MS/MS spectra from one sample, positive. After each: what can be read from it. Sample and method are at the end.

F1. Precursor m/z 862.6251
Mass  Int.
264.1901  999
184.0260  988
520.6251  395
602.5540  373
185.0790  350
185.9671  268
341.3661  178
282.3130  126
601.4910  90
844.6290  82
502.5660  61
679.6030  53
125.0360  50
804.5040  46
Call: Best ion formula, uncertain: C46H88NO13+. A better scan would help confirm this. Some main peaks are unassigned, so the spectrum may be mixed. RT = 23.9 min

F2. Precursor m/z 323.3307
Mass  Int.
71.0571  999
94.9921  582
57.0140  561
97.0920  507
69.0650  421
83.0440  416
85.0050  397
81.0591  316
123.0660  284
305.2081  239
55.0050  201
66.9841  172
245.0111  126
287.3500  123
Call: Unassigned. RT = 23.9 min

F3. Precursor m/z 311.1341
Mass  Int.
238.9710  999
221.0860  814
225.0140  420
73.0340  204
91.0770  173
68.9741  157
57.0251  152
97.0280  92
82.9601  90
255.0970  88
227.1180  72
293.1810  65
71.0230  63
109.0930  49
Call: Reads as siloxane background ion. A better scan would help confirm this. Confidence 0.93. RT = 23.9 min

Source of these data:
Source: Homo sapiens
Acquired on: Orbitrap Eclipse
Study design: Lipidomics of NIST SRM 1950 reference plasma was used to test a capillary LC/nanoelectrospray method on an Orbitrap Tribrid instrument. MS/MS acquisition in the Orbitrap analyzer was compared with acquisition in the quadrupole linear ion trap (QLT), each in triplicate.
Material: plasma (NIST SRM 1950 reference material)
Method: MS/MS in quadrupole linear ion trap
Data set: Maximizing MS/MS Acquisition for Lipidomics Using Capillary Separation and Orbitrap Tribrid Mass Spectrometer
